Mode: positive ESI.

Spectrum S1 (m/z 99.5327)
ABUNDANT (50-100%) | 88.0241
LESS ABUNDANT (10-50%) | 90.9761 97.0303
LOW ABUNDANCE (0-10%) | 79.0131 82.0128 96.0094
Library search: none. No formula scored well. Observed at 338 s.

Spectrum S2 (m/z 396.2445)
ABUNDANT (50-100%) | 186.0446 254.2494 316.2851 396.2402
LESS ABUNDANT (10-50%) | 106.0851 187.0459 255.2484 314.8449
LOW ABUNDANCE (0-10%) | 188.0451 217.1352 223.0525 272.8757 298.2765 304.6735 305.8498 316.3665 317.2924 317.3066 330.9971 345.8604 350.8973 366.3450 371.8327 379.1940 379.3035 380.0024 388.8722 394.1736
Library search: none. No formula scored well. Losses from the precursor: SO3 to 316.2851. Fragments with one fitting formula: 106.0851 C4H12NO2+. Observed at 339 s.

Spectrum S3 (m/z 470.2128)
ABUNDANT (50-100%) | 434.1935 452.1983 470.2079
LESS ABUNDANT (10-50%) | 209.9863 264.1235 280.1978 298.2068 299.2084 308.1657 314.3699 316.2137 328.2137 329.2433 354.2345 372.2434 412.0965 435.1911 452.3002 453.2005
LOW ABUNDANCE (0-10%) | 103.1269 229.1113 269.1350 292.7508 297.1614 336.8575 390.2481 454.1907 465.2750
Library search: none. Candidate ion formulas, none certain: C25H32N3O4S+ 0.12. Losses from the precursor: 2 H2O to 434.1935. Observed at 340 s.

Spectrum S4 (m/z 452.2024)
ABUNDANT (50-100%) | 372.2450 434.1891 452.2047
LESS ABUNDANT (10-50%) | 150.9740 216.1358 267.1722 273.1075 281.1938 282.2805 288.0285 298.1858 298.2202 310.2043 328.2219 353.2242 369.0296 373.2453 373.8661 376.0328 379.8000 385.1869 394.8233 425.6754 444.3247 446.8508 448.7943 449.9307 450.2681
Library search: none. No formula scored well. Losses from the precursor: H2O to 434.1891, SO3 to 372.2450. Observed at 342 s.

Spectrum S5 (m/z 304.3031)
ABUNDANT (50-100%) | 304.2997 [C21H38N+ (precursor)]
LESS ABUNDANT (10-50%) | 212.2384 [C14H30N+ (C7H8 lost)]
LOW ABUNDANCE (0-10%) | 91.0554 [C7H7+] 213.2418 283.9037
Tentative composition C21H38N+. Observed at 342 s.

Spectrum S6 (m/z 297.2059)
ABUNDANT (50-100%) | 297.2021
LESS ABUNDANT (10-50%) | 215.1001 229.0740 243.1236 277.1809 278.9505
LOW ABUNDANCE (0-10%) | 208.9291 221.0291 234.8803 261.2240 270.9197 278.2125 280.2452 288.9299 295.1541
Ion formula C15H30NaO4+; adduct and structure open. This ion alone may not settle the call. Observed at 350 s.

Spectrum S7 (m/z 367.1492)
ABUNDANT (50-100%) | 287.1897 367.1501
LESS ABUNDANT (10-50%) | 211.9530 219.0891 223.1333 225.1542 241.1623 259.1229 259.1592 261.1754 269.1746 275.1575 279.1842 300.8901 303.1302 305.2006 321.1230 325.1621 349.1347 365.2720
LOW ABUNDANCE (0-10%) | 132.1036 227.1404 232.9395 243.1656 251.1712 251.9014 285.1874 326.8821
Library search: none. No formula scored well. Losses from the precursor: CH2O2 + H2O to 303.1302, SO3 to 287.1897, H3PO4 to 269.1746. Fragments with one fitting formula: 132.1036 C6H14NO2+. Observed at 351 s.

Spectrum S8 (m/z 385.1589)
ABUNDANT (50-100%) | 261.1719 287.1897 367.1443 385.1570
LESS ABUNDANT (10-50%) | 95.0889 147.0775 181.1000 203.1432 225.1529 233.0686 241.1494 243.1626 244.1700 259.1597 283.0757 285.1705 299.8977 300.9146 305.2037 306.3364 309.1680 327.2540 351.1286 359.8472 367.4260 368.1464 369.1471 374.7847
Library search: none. Candidate ion formulas, none certain: C21H25N2O3S+ 0.20. Losses from the precursor: SO3 to 305.2037. Observed at 352 s.

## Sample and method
Organism: Homo sapiens
Acquired on: maXis
Run details: extract: ethanol-water 1:1; method: C18 reverse phase, ESI positive, maXis; material: facial skin swab; clinical group: healthy
Dataset: Shiseido skin samples
Keywords: skin, beauty products
MassIVE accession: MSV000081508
